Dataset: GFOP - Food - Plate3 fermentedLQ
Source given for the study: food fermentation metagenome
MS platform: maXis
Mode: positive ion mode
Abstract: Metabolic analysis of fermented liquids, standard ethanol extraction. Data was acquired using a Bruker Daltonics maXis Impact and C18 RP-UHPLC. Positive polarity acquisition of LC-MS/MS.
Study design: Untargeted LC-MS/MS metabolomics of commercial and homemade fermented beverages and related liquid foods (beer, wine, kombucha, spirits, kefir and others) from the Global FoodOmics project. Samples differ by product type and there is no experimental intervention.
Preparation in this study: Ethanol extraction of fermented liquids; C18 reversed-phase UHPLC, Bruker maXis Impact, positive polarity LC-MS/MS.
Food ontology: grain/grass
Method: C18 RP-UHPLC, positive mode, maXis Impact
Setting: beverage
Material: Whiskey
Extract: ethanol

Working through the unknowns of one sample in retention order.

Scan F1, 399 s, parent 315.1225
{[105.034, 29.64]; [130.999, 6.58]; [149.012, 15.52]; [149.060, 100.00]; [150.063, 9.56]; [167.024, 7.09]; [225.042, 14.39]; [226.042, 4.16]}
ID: [M+H]+ of C18H18O5; best candidate, uncertain: Diethylene glycol dibenzoate, O=C(OCCOCCOC(=O)c1ccccc1)c1ccccc1. Confidence 0.69.
Candidates for C18H18O5 [M+H]+, with the chance of each: 0.69 Diethylene glycol dibenzoate, O=C(OCCOCCOC(=O)c1ccccc1)c1ccccc1 | 0.31 something else
Peak formulas, by exact mass: m/z 105.034 C7H5O+ | m/z 149.060 C9H9O2+

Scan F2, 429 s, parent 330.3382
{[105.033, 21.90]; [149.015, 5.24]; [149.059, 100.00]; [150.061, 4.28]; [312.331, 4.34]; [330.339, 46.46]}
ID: The ion is C20H44NO2+.

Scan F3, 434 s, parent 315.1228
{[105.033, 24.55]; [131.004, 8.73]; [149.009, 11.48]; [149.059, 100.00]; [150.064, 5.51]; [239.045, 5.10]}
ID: [M+H]+ of C18H18O5; best candidate, uncertain: Diethylene glycol dibenzoate, O=C(OCCOCCOC(=O)c1ccccc1)c1ccccc1. Confidence 0.69.
Candidates for C18H18O5 [M+H]+, with the chance of each: 0.69 Diethylene glycol dibenzoate, O=C(OCCOCCOC(=O)c1ccccc1)c1ccccc1 | 0.31 something else
Peak formulas, by exact mass: m/z 105.033 C7H5O+ | m/z 149.059 C9H9O2+

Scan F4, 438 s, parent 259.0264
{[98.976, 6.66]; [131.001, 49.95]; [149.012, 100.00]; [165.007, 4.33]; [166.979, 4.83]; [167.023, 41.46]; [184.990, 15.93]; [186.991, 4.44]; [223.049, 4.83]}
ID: Likely metal adduct ion. Confidence 0.82.

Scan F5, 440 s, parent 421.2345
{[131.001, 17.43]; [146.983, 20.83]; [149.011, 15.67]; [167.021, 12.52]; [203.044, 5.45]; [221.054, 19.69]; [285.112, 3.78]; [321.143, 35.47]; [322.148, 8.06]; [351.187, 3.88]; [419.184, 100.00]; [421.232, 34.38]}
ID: Tri(butoxyethyl)phosphate, CCCCOCCOP(=O)(OCCOCCCC)OCCOCCCC; C18H39O7P, [M+Na]+. No standard was run.

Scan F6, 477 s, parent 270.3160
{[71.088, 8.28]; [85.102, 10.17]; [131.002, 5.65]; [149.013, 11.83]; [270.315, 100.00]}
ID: The ion is C18H40N+.

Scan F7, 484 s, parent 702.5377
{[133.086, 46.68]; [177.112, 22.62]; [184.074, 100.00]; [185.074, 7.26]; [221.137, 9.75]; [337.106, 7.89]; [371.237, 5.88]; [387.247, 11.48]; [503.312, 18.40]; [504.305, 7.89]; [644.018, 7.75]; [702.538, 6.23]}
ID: Ranked ion formulas (unconfirmed): C39H77NO7P+ (94% of fragment height).

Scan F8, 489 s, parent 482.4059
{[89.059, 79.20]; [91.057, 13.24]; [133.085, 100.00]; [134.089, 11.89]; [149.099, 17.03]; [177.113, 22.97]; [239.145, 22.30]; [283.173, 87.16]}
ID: C25H56NO7+; most likely C25H52O7 as [M+NH4]+. No structure assigned. Confidence 0.87.
Candidates for C25H52O7 [M+NH4]+, with the chance of each: 0.27 CCCCCCCCCCCCCOCCOCCOCCOCCOCCOCCO | 0.08 CCCCCCCCCCCC(C)OCCOCCOCCOCCOCCOCCO (in silico) | 0.65 something else
Peak formulas, by exact mass: m/z 283.173 C12H27O7+

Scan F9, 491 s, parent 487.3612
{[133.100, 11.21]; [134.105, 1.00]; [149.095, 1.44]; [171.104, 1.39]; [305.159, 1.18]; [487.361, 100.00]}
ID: C25H52NaO7+; most likely C25H52O7 as [M+Na]+. No structure assigned. This ion alone may not settle the call. Confidence 0.86.
Peak formulas, by exact mass: m/z 133.100 C10H13+ | m/z 149.095 C10H13O+ | m/z 305.159 C12H26NaO7+ | m/z 487.361 C25H52NaO7+ (precursor)

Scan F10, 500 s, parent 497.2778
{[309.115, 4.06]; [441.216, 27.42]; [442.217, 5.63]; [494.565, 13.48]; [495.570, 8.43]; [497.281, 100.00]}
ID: The ion is C28H43NaO4P+. This ion alone may not settle the call.

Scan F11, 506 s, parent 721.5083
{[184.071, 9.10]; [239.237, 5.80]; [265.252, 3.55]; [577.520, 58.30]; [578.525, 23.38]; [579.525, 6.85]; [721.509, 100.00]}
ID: Ion formula probably C36H74NaO12+. This ion alone may not settle the call. Confidence 0.70.
Peak formulas, by exact mass: m/z 239.237 C16H31O+ | m/z 721.509 C36H74NaO12+ (precursor)

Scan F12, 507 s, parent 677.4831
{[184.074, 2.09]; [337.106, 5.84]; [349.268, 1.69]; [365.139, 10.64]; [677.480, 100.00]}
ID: Ion formula probably C34H70NaO11+. This ion alone may not settle the call.

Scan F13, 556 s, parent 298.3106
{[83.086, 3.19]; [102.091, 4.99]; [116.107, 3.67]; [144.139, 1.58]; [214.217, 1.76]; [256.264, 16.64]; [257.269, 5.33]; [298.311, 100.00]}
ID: C19H40NO+; most likely C19H39NO as [M+H]+. No structure assigned. Confidence 0.97.
Candidates for C19H39NO [M+H]+, with the chance of each: 0.15 Hexadecanoic acid propylamide, CCCCCCCCCCCCCCCC(=O)NCCC | 0.09 Palmitoylisopropylamide, CCCCCCCCCCCCCCCC(=O)NC(C)C | 0.76 something else
Peak formulas, by exact mass: m/z 83.086 C6H11+ | m/z 102.091 C5H12NO+ | m/z 116.107 C6H14NO+ | m/z 144.139 C8H18NO+ | m/z 214.217 C13H28NO+ loss of C6H12 | m/z 256.264 C16H34NO+ loss of C3H6 | m/z 298.311 C19H40NO+ (precursor)

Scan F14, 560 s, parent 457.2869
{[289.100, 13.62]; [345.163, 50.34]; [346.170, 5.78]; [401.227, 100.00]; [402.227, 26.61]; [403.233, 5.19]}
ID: Ion formula probably C28H42O3P+. Confidence 0.71.
Candidates for C28H41O3P [M+H]+, with the chance of each: 0.27 CC(C)(C)c1cc(C(C)(C)C)c2op(O)oc3c(C(C)(C)C)cc(C(C)(C)C)cc3c2c1 | 0.73 something else
Peak formulas, by exact mass: m/z 289.100 C16H18O3P+ | m/z 345.163 C20H26O3P+ | m/z 401.227 C24H34O3P+ loss of C4H8

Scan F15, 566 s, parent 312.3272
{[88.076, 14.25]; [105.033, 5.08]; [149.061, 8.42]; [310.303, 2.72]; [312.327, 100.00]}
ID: C20H42NO+; most likely C20H41NO as [M+H]+. No structure assigned.
